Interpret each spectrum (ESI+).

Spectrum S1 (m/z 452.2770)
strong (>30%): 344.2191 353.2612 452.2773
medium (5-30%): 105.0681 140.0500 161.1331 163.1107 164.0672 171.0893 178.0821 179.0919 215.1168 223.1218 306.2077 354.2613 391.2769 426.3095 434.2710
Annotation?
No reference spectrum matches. No confident formula. By mass alone: 161.1331 C12H17+. It comes off at 5.1 min.

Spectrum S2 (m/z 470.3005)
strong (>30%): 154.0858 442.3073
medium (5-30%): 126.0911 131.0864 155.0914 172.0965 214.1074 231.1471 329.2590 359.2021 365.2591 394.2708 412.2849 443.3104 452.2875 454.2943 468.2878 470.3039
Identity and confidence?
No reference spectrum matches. Formula candidates: C27H40N3O4+ (81% of fragment height). By mass alone: 131.0864 C10H11+. It comes off at 5.8 min.

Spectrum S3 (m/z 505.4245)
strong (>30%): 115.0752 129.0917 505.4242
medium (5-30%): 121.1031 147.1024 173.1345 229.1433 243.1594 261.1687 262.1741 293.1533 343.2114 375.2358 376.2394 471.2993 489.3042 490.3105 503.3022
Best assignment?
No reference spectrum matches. No confident formula. By mass alone: 147.1024 C7H15O3+, 129.0917 C7H13O2+. It comes off at 4.5 min.

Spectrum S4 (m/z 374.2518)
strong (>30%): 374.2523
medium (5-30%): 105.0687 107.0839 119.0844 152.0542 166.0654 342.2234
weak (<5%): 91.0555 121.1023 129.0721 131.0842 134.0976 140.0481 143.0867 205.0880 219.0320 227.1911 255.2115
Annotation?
Composition C23H36NOS+; not identified further. This scan alone may not settle the call. It comes off at 5.4 min.

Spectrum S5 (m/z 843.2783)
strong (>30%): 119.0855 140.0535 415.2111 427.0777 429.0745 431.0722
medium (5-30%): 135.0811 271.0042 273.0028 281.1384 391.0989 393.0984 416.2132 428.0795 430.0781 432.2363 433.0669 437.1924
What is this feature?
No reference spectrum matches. No confident formula. By mass alone: 135.0811 C9H11O+, 119.0855 C9H11+. It comes off at 3.9 min.

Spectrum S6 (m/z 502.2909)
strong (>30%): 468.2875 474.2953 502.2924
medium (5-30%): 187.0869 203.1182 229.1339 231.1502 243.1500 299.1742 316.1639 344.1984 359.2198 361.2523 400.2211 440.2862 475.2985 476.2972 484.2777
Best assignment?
Ion formula probably C27H40N3O6+. It comes off at 3.8 min.
Assigned peaks: 502.2924 C27H40N3O6+ precursor | 484.2777 C27H38N3O5+ (loss of H2O) | 474.2953 C26H40N3O5+ (loss of CO) | 400.2211 C22H30N3O4+ | 361.2523 C26H33O+ | 316.1639 C17H22N3O3+ | 299.1742 C18H23N2O2+ | 243.1500 C15H19N2O+ | 231.1502 C14H19N2O+ | 229.1339 C14H17N2O+ | 203.1182 C12H15N2O+ | 187.0869 C11H11N2O+

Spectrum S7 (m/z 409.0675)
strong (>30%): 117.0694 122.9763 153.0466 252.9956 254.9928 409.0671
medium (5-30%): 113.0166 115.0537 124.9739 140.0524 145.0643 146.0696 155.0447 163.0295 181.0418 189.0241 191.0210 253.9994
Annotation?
Tentatively Herbamide B, CC(=CC=CCC(C)C(Cl)(Cl)Cl)C(=O)NC(c1nccs1)C(C)C or a related isomer (C17H23Cl3N2OS, [M+H]+). It comes off at 6.2 min.
Assigned peaks: 409.0671 C17H24Cl3N2OS+ precursor | 153.0466 C9H10Cl+ | 145.0643 C10H9O+ | 140.0524 C7H10NS+ | 122.9763 C4H5Cl2+ | 117.0694 C9H9+ | 115.0537 C9H7+ | 113.0166 C4H5N2S+
Ranked candidates for C17H23Cl3N2OS [M+H]+: Herbamide B, CC(=CC=CCC(C)C(Cl)(Cl)Cl)C(=O)NC(c1nccs1)C(C)C (0.21) | something else (0.79)

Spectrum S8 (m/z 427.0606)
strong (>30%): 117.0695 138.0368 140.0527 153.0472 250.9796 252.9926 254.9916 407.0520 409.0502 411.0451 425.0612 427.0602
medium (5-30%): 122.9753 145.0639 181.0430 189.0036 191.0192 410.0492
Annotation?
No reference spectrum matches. No confident formula. Mass differences fit H2O to 409.0502, HF to 407.0520. By mass alone: 117.0695 C9H9+. It comes off at 4.3 min.

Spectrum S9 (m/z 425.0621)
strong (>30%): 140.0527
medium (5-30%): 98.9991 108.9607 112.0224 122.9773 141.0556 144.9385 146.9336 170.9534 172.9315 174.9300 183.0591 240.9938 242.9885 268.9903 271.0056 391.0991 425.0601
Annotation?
Ion C17H24Cl3N2O2S+, likely [M+H]+ of C17H23Cl3N2O2S; structure open. This scan alone may not settle the call. It comes off at 4.0 min.
Assigned peaks: 425.0601 C17H24Cl3N2O2S+ precursor | 170.9534 C3H5Cl2N2S+ | 140.0527 C7H10NS+ | 112.0224 C5H6NS+ | 108.9607 C3H3Cl2+ | 98.9991 C5H4Cl+

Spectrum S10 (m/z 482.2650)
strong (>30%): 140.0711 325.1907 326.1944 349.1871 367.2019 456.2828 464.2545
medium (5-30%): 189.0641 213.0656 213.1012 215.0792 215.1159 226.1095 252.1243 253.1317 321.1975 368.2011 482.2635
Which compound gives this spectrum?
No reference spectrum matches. Formula candidates: C27H36N3O5+ (95% of fragment height). Mass differences fit H2O to 464.2545. By mass alone: 140.0711 C7H10NO2+. It comes off at 3.8 min.

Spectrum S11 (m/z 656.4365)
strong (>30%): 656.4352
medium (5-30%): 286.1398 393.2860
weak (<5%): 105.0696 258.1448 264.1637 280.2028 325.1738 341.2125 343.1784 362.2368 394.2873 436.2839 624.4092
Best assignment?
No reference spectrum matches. No confident formula. Mass differences fit CH4O to 624.4092. By mass alone: 105.0696 C8H9+. It comes off at 4.9 min.

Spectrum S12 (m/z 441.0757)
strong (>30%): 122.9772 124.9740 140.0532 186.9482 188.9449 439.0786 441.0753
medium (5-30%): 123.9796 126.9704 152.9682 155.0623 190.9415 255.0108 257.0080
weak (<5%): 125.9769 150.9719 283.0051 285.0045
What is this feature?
Reads as inorganic or metal-containing ion. It comes off at 4.1 min.

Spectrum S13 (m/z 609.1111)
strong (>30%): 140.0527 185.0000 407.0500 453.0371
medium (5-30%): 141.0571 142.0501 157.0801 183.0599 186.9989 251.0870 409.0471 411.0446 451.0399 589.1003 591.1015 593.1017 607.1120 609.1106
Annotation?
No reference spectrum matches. No confident formula. Mass differences fit H2O to 591.1015. By mass alone: 142.0501 C6H8NO3+. It comes off at 4.8 min.

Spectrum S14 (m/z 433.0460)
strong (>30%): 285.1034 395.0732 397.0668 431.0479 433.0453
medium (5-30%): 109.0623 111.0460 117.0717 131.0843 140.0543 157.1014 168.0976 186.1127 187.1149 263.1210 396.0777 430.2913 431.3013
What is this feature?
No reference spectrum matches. No confident formula. Mass differences fit HCl to 397.0668. By mass alone: 157.1014 C12H13+. It comes off at 6.1 min.

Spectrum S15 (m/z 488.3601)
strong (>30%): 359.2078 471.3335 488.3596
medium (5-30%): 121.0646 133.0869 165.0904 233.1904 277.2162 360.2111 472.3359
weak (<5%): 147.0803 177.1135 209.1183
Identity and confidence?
[M+NH4]+ of C26H46O7, probably CC(C)(C)CC(C)(C)c1ccc(OCCOCCOCCOCCOCCOCCO)cc1. Class: Benzene and substituted derivatives. It comes off at 5.5 min.
Assigned peaks: 488.3596 C26H50NO7+ precursor | 471.3335 C26H47O7+ (loss of NH3) | 359.2078 C18H31O7+ from *c1ccc(OCCOCCOCCOCCOCCOCCO)cc1 | 233.1904 C16H25O+ from *CCOc1ccc(C(C)(C)CC(C)(C)C)cc1 | 165.0904 C10H13O2+ | 121.0646 C8H9O+
Ranked candidates for C26H46O7 [M+NH4]+: CC(C)(C)CC(C)(C)c1ccc(OCCOCCOCCOCCOCCOCCO)cc1 (0.77) | something else (0.23)

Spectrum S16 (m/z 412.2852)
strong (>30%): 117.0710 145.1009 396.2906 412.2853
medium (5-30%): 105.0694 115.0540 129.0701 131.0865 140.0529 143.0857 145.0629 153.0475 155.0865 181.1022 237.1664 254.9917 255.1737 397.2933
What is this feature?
Ion formula probably C26H38NO3+. It comes off at 6.0 min.

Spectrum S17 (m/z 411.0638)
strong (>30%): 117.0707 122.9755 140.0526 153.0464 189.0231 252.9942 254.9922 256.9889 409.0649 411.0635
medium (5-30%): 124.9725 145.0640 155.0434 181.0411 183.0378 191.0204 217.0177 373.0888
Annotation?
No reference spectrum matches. No confident formula. By mass alone: 117.0707 C9H9+. It comes off at 5.9 min.

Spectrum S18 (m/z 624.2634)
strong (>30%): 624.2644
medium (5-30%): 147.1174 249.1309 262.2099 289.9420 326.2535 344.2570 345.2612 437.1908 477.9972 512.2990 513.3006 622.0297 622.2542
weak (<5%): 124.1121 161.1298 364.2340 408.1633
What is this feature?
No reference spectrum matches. No confident formula. By mass alone: 147.1174 C11H15+, 124.1121 C8H14N+. It comes off at 3.8 min.

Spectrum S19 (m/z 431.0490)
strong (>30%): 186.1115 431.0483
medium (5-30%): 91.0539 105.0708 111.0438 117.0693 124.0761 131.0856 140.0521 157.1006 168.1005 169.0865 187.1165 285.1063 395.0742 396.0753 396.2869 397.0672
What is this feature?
Ion formula probably C17H23Cl3N2NaOS+. This ion alone may not settle the call. It comes off at 6.1 min.
Assigned peaks: 431.0483 C17H23Cl3N2NaOS+ precursor | 395.0742 C17H22Cl2N2NaOS+ (loss of HCl) | 186.1115 C10H15N2Na+• | 169.0865 C10H12NNa+• | 157.1006 C12H13+ | 140.0521 C7H10NS+ | 131.0856 C10H11+ | 124.0761 C7H10NO+ | 117.0693 C9H9+ | 105.0708 C8H9+ | 91.0539 C7H7+

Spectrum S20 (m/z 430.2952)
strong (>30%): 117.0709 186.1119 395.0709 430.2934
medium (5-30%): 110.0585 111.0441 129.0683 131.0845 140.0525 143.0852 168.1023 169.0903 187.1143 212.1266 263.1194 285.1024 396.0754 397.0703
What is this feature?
Ion formula probably C26H40NO4+. It comes off at 6.1 min.

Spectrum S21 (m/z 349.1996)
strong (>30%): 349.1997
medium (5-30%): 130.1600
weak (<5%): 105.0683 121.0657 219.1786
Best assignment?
Ion formula probably C18H30NaO5+. This ion alone may not settle the call. It comes off at 4.3 min.

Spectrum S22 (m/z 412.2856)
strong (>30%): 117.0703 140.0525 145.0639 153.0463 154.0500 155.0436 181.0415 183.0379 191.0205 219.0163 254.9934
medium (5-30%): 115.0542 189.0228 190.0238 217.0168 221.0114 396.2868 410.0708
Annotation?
Ion formula probably C26H38NO3+. Some main peaks are unassigned, so the spectrum may be mixed. It comes off at 5.7 min.

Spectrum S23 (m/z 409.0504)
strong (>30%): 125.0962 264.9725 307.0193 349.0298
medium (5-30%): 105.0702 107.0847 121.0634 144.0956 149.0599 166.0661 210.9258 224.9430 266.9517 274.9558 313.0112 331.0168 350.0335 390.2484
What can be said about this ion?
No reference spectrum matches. No confident formula. Mass differences fit C2H4O2 to 349.0298. By mass alone: 166.0661 C12H8N+, 105.0702 C8H9+. It comes off at 3.8 min.

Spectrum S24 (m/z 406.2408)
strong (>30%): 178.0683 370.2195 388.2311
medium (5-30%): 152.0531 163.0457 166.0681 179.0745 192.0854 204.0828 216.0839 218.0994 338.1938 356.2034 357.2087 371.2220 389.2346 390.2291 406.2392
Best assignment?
Ion C23H36NO3S+, likely [M+H]+ of C23H35NO3S; structure open. It comes off at 4.0 min.
Assigned peaks: 406.2392 C23H36NO3S+ precursor | 388.2311 C23H34NO2S+ (loss of H2O) | 370.2195 C23H32NOS+ (loss of 2 H2O) | 356.2034 C22H30NOS+ (loss of CH6O2) | 338.1938 C22H28NS+ (loss of CH8O3) | 218.0994 C13H16NS+ | 216.0839 C13H14NS+ | 204.0828 C12H14NS+ | 178.0683 C10H12NS+ | 166.0681 C9H12NS+ | 152.0531 C8H10NS+

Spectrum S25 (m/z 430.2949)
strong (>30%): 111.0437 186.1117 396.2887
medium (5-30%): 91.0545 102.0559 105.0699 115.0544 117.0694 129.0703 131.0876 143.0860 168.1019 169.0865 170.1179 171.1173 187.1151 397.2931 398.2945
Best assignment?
Ion formula probably C26H40NO4+. It comes off at 5.4 min.
Assigned peaks: 186.1117 C9H16NO3+ | 171.1173 C13H15+ | 170.1179 C9H16NO2+ | 169.0865 C9H13O3+ | 168.1019 C9H14NO2+ | 143.0860 C11H11+ | 129.0703 C10H9+ | 117.0694 C9H9+ | 115.0544 C9H7+ | 111.0437 C6H7O2+ | 105.0699 C8H9+ | 102.0559 C4H8NO2+ | 91.0545 C7H7+

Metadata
Organism: Cyanobacteria
Instrument: maXis
Data set: Cyanobacteria Plate 32 33 34
